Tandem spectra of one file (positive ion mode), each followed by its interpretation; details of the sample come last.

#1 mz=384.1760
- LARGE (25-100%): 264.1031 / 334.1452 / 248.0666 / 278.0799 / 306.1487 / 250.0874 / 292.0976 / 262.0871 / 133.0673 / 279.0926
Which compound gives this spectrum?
Tentatively peniprequinolone, COc1ccc(C2(O)c3c(ccc(CC=C(C)C)c3O)N=C(O)C2OC)cc1 (C22H25NO5, [M+H]+). Confidence 0.51. Elutes at 5.5 min.
Possible structures for C22H25NO5 [M+H]+ (probability): peniprequinolone, COc1ccc(C2(O)c3c(ccc(CC=C(C)C)c3O)N=C(O)C2OC)cc1: 0.51; not listed: 0.49
Peaks: 334.1452 C21H20NO3+; 306.1487 C20H20NO2+; 264.1031 C17H14NO2+; 250.0874 C16H12NO2+

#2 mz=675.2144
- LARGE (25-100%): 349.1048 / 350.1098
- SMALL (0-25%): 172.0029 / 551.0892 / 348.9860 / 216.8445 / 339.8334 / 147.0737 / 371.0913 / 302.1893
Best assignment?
C38H36NaO10+; most likely C19H18O5 as [2M+Na]+. No structure assigned. This ion alone may not settle the call. Confidence 0.81. Elutes at 5.5 min.

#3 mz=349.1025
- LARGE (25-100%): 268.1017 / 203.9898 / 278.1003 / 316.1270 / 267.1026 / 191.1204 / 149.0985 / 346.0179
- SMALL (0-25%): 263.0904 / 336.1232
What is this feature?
The ion is C19H18NaO5+. This ion alone may not settle the call. Much of the strong signal is not assigned to this ion. Elutes at 5.5 min.

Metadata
Instrument: maXis
Method: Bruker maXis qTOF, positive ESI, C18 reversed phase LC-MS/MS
Run type: standard
Project: NIH Natural Products Library
Accession: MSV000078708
